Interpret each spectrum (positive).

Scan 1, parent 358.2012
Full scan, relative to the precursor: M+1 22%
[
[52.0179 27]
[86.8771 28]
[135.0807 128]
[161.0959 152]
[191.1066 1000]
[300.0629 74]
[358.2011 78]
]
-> [M+NH4]+ of C21H24O4, probably Bisphenol A diglycidyl ether, CC(C)(c1ccc(OCC2CO2)cc1)c1ccc(OCC2CO2)cc1. Likely class: Benzene and substituted derivatives. Confidence 0.89. Eluted at 4.5 min.
Peaks:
- 358.2011 C21H28NO4+ (precursor)
- 191.1066 C12H15O2+ (*C(C)(C)c1ccc(OCC2CO2)cc1)
- 161.0959 C11H13O+
- 135.0807 C9H11O+
Chance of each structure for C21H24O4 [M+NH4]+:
- Bisphenol A diglycidyl ether, CC(C)(c1ccc(OCC2CO2)cc1)c1ccc(OCC2CO2)cc1 0.89
- something else 0.11

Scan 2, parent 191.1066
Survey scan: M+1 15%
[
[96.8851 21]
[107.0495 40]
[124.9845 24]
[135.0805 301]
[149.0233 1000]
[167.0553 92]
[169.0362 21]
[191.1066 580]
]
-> The ion is C12H15O2+. This ion alone may not settle the call. Some main peaks are unassigned, so the spectrum may be mixed. Eluted at 4.6 min.

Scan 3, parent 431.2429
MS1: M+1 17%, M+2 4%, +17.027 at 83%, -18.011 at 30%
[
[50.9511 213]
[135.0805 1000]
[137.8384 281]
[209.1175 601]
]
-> Best ion formula, uncertain: C25H35O6+. Confidence 0.80. Eluted at 4.5 min.
Peaks:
- 209.1175 C12H17O3+
- 135.0805 C9H11O+

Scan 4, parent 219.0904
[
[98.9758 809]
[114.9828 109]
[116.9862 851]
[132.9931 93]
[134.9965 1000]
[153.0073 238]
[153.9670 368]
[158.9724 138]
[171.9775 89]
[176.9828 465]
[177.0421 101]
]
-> Likely calcium adduct ion: CaC8H19O4+. Confidence 0.91. The spectrum may be mixed. Eluted at 4.5 min.

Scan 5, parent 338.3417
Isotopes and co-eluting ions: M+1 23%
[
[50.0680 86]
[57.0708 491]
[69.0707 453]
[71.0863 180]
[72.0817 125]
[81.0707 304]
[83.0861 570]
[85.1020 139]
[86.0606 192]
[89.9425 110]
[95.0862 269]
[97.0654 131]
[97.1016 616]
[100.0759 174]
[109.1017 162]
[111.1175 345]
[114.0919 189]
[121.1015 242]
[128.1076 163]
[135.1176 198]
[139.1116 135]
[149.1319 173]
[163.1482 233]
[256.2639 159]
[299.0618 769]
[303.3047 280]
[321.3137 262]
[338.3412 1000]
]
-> The ion is C22H44NO+. Likely class: Fatty Acyls. Confidence 1.00. Eluted at 4.6 min.
Peaks:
- 338.3412 C22H44NO+ (precursor)
- 303.3047 C22H39+ loss of H2O + NH3
- 256.2639 C16H34NO+ loss of C6H10
- 163.1482 C12H19+
- 139.1116 C9H15O+
- 135.1176 C10H15+
- 128.1076 C7H14NO+
- 121.1015 C9H13+
- 114.0919 C6H12NO+
- 111.1175 C8H15+
- 109.1017 C8H13+
- 100.0759 C5H10NO+
- 97.1016 C7H13+
- 97.0654 C6H9O+
- 95.0862 C7H11+
- 86.0606 C4H8NO+
- 85.1020 C6H13+
- 83.0861 C6H11+
- 81.0707 C6H9+
- 72.0817 C4H10N+
- 71.0863 C5H11+
- 69.0707 C5H9+
- 57.0708 C4H9+

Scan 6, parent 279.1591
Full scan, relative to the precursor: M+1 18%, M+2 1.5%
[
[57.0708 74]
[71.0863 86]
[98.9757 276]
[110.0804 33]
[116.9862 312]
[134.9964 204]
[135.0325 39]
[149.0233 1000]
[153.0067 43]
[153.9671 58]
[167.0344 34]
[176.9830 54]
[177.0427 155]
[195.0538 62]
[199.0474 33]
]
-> [M+H]+ of C16H22O4; best candidate, uncertain: MEHP, CCCCC(CC)COC(=O)c1ccccc1C(=O)O. Likely class: Benzene and substituted derivatives. Confidence 0.55. Eluted at 4.5 min.
Peaks:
- 149.0233 C8H5O3+
- 71.0863 C5H11+
- 57.0708 C4H9+
Chance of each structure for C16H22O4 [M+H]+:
- MEHP, CCCCC(CC)COC(=O)c1ccccc1C(=O)O 0.55
- Dibutyl phthalate, CCCCOC(=O)c1ccccc1C(=O)OCCCC 0.08
- Octyl hydrogen phthalate, CCCCCCCCOC(=O)c1ccccc1C(=O)O 0.06
- Diisobutyl phthalate, CC(C)COC(=O)c1ccccc1C(=O)OCC(C)C 0.04
- something else 0.27

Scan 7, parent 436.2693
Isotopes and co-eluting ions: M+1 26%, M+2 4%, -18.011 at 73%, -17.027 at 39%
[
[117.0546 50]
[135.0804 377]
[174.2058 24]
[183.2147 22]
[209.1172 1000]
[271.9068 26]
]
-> [M+NH4]+ of C24H34O6, probably CC(C)OCC(O)COc1ccc(C(C)(C)c2ccc(OCC(O)CO)cc2)cc1. Likely class: Benzene and substituted derivatives. Confidence 0.78. Eluted at 4.5 min.
Peaks:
- 209.1172 C12H17O3+
- 135.0804 C9H11O+
- 117.0546 C5H9O3+
Chance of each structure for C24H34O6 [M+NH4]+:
- CC(C)OCC(O)COc1ccc(C(C)(C)c2ccc(OCC(O)CO)cc2)cc1 0.78
- something else 0.22

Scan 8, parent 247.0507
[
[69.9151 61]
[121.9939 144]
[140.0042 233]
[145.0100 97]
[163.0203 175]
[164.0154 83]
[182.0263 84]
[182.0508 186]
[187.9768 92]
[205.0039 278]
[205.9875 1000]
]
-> Likely metal adduct ion. Confidence 0.59. Eluted at 4.6 min.

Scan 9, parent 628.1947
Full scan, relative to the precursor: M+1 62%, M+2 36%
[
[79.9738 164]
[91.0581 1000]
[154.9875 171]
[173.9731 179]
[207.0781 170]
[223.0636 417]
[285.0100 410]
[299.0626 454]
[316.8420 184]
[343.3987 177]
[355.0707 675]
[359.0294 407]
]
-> Likely siloxane background ion. Confidence 0.95. Eluted at 4.6 min.

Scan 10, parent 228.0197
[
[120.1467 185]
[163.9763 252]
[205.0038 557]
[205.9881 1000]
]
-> Likely inorganic or metal-containing ion. Confidence 0.80. The spectrum may be mixed. Eluted at 4.6 min.

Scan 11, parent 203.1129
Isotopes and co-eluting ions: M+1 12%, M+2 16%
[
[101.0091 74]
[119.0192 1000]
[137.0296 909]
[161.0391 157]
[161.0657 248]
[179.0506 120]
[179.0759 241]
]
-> Likely magnesium adduct ion: MgC8H19O4+. Confidence 0.80. Eluted at 4.6 min.

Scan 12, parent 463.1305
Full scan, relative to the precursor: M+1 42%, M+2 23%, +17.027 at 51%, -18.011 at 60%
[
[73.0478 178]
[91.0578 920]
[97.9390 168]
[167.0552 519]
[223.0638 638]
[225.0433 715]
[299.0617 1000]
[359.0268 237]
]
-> Best ion formula, uncertain: C23H22F3N2O3S+. Likely class: Organooxygen compounds. Confidence 0.90. Eluted at 4.6 min.
Peaks:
- 299.0617 C16H13NO3S+•
- 91.0578 C4H11S+

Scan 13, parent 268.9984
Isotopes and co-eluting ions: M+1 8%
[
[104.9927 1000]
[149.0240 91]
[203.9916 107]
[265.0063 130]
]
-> Likely salt cluster ion: C6H9O6Na4+. A better scan would help confirm this. Confidence 0.95. Eluted at 4.6 min.

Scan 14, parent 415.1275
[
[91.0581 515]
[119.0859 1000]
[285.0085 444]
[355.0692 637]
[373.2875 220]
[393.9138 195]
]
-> Likely siloxane background ion. Confidence 0.95. The spectrum may be mixed. Eluted at 4.6 min.

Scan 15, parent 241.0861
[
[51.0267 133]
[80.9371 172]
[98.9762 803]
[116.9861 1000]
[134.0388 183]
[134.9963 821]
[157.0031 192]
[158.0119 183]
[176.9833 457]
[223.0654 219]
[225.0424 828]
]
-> Likely calcium adduct ion: CaC9H17N2O3+. Confidence 0.76. The spectrum may be mixed. Eluted at 4.5 min.

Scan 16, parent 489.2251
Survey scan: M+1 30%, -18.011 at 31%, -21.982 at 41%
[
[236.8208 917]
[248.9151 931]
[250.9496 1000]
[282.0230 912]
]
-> The ion is C28H34NaO6+. This ion alone may not settle the call. Some main peaks are unassigned, so the spectrum may be mixed. Eluted at 4.5 min.

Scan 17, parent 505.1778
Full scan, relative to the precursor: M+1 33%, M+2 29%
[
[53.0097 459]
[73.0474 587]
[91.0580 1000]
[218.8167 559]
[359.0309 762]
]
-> Likely siloxane background ion. A better scan would help confirm this. Confidence 0.93. Eluted at 4.5 min.

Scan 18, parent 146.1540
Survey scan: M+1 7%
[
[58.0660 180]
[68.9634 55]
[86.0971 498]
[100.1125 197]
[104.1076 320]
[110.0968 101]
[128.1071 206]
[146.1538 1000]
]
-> Likely formula C8H19NO ([M+H]+, ion C8H20NO+). Likely class: Organonitrogen compounds. Confidence 0.88. Eluted at 4.5 min.
Peaks:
- 146.1538 C8H20NO+ (precursor)
- 104.1076 C5H14NO+ loss of C3H6
- 100.1125 C6H14N+ loss of C2H6O
- 86.0971 C5H12N+ loss of C3H8O
- 58.0660 C3H8N+ loss of C5H12O
Chance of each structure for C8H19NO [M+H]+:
- N-ethyl-N-propylpropan-1-amine oxide, CCC[N+]([O-])(CC)CCC 0.31
- CCCC[N+](C)([O-])CCC (in silico) 0.06
- something else 0.63

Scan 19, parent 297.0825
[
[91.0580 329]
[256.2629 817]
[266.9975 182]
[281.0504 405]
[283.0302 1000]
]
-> Likely metal adduct ion. Confidence 0.76. Eluted at 4.6 min.

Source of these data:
Organism: Homo sapiens
Mass spectrometer: Thermo Scientific Q Exactive Orbitrap
Study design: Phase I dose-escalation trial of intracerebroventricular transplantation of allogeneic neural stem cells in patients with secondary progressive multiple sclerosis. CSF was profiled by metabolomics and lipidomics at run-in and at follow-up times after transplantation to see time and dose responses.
Run details: time: 1 month after transplantation; material: cerebrospinal fluid; method: lipidomics positive mode; clinical group: secondary progressive multiple sclerosis; treatment: intracerebroventricular transplantation of allogeneic neural stem cells
Project: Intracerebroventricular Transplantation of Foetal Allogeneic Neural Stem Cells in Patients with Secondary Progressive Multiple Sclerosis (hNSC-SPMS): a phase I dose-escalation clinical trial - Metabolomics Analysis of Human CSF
